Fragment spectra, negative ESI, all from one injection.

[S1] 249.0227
<249.023, 100> (precursor); <202.079, 5>; <155.988, 2> (C6H4O3S-•); <108.022, 4> (C6H4O2-•); <79.957, 2>
-> Likely Bisphenol S, O=S(=O)(c1ccc(O)cc1)c1ccc(O)cc1 (C12H10O4S, [M-H]-).
Candidates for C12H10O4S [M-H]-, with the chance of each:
78% Bisphenol S, O=S(=O)(c1ccc(O)cc1)c1ccc(O)cc1
7% 2,4 Bisphenol S, O=S(=O)(c1ccc(O)cc1)c1ccccc1O
15% other

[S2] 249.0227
<249.023, 100> (precursor); <202.079, 2>; <155.989, 3> (C6H4O3S-•); <108.022, 6> (C6H4O2-•)
-> Likely Bisphenol S, O=S(=O)(c1ccc(O)cc1)c1ccc(O)cc1 (C12H10O4S, [M-H]-).
Candidates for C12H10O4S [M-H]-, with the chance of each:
76% Bisphenol S, O=S(=O)(c1ccc(O)cc1)c1ccc(O)cc1
7% 2,4 Bisphenol S, O=S(=O)(c1ccc(O)cc1)c1ccccc1O
17% other

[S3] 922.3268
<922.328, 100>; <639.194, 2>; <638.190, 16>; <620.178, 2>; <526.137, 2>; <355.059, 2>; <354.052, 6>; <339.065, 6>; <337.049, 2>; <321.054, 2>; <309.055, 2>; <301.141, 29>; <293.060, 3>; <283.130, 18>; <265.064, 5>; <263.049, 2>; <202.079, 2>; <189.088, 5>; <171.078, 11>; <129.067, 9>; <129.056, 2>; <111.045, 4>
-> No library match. Formula: undetermined. Low-mass fragments fit 171.078 C7H11N2O3-, 129.067 C5H9N2O2-, 129.056 C6H9O3-, 111.045 C6H7O2-.

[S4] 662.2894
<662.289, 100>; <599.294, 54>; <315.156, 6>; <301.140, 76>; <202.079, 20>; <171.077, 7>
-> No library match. Ranked ion formulas (unconfirmed): C27H44N5O14- 0.16. Low-mass fragments fit 171.077 C7H11N2O3-.

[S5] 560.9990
<560.999, 100> (precursor); <481.042, 12> (C24H17O7S2-); <202.079, 2>; <61.988, 5>
-> Composition C24H17O10S3-; not identified further. This scan alone may not settle the call.

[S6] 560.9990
<560.999, 100> (precursor); <481.042, 12> (C24H17O7S2-); <202.079, 2>; <61.988, 2>
-> Composition C24H17O10S3-; not identified further. This scan alone may not settle the call.

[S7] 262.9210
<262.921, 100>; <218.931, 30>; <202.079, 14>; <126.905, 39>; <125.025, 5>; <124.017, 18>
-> Likely inorganic or metal-containing ion.

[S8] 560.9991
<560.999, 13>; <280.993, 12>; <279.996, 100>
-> Composition C24H17O10S3-; not identified further. This scan alone may not settle the call. Much of the strong signal is not assigned to this ion.

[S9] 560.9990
<560.999, 100> (precursor); <515.100, 1>; <481.042, 10> (C24H17O7S2-); <202.079, 3>; <61.988, 1>
-> Composition C24H17O10S3-; not identified further. This scan alone may not settle the call.

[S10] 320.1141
<320.114, 55> (precursor); <276.124, 35> (C15H18NO4-); <233.106, 20> (C13H15NO3-•); <202.079, 26>; <176.035, 100> (C9H6NO3-)
-> Best ion formula, uncertain: C16H18NO6-.

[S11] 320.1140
<320.114, 100> (precursor); <276.123, 23> (C15H18NO4-); <265.095, 11> (C13H15NO5-•); <233.106, 15> (C13H15NO3-•); <202.079, 17>; <176.035, 15> (C9H6NO3-)
-> Likely formula C16H19NO6 ([M-H]-, ion C16H18NO6-).

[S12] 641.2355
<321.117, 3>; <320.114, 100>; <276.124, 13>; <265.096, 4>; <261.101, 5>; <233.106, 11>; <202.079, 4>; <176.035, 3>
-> Possibly a dimer of the ion at 320.114. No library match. Ranked ion formulas (unconfirmed): C32H37N2O12- 0.28.

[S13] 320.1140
<320.114, 100> (precursor); <276.123, 22> (C15H18NO4-); <233.106, 21> (C13H15NO3-•); <202.079, 19>; <176.035, 15> (C9H6NO3-)
-> Best ion formula, uncertain: C16H18NO6-.

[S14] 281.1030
<281.103, 99> (precursor); <252.005, 4>; <251.002, 8>; <249.015, 2>; <248.014, 5>; <237.113, 6> (C13H17O4-); <203.082, 5>; <202.079, 39>; <202.055, 2>; <194.022, 7>; <172.987, 2>; <171.984, 11>; <150.032, 100> (C8H6O3-•); <108.022, 5>; <79.957, 8>
-> Likely formula C14H18O6 ([M-H]-, ion C14H17O6-).

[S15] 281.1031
<281.102, 19> (precursor); <252.999, 4>; <252.005, 15>; <251.002, 25>; <249.018, 4>; <248.015, 9>; <203.082, 4>; <202.079, 29>; <194.021, 3>; <173.978, 6>; <172.987, 10>; <171.983, 37>; <155.988, 3>; <150.032, 100> (C8H6O3-•); <122.037, 18> (C7H6O2-•); <109.025, 7>; <108.022, 33> (C6H4O2-•); <95.014, 3>; <81.953, 4>; <80.965, 3>; <79.957, 33>; <63.962, 4>
-> Likely formula C14H18O6 ([M-H]-, ion C14H17O6-).

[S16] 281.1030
<281.103, 92> (precursor); <252.006, 3>; <251.004, 4>; <249.018, 2>; <248.014, 3>; <237.112, 4>; <203.082, 5>; <202.079, 25>; <194.022, 6>; <171.984, 7>; <150.032, 100> (C8H6O3-•); <108.022, 5>; <79.957, 5>
-> Likely formula C14H18O6 ([M-H]-, ion C14H17O6-).

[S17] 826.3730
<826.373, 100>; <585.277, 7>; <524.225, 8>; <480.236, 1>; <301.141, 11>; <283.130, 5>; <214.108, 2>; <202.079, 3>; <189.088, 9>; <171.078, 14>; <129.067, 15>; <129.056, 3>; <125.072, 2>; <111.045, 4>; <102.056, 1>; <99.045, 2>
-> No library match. Formula: undetermined. Low-mass fragments fit 171.078 C7H11N2O3-, 129.067 C5H9N2O2-, 129.056 C6H9O3-, 125.072 C6H9N2O-, 111.045 C6H7O2-, 102.056 C4H8NO2-, 99.045 C5H7O2-.

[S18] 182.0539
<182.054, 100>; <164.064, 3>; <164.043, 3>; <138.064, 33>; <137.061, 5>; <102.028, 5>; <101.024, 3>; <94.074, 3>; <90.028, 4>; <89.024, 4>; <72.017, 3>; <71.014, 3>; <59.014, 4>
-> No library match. Formula: undetermined. Mass differences fit CO2 to 138.064. Low-mass fragments fit 101.024 C4H5O3-, 89.024 C3H5O3-, 71.014 C3H3O2-, 59.014 C2H3O2-.

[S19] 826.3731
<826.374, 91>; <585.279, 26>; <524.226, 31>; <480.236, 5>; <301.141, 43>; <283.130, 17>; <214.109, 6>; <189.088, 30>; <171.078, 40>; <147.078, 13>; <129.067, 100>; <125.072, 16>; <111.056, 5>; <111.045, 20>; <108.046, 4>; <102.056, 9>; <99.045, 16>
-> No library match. Formula: undetermined. Low-mass fragments fit 171.078 C7H11N2O3-, 147.078 C5H11N2O3-, 129.067 C5H9N2O2-, 125.072 C6H9N2O-, 111.056 C5H7N2O-, 111.045 C6H7O2-, 102.056 C4H8NO2-, 99.045 C5H7O2-.

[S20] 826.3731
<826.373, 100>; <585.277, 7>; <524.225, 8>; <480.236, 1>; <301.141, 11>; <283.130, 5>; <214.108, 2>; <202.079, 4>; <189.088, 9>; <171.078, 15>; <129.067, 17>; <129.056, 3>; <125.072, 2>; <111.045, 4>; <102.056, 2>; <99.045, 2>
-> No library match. Formula: undetermined. Low-mass fragments fit 171.078 C7H11N2O3-, 129.067 C5H9N2O2-, 129.056 C6H9O3-, 125.072 C6H9N2O-, 111.045 C6H7O2-, 102.056 C4H8NO2-, 99.045 C5H7O2-.

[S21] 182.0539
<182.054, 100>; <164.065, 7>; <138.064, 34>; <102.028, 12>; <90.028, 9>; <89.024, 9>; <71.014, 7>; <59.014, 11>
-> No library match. Formula: undetermined. Mass differences fit CO2 to 138.064. Low-mass fragments fit 89.024 C3H5O3-, 71.014 C3H3O2-, 59.014 C2H3O2-. Possible markers: 89.024 (lactate).

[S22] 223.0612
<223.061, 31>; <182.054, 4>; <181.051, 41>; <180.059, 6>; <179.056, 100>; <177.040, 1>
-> Composition C11H11O5-; not identified further. Much of the strong signal is not assigned to this ion.
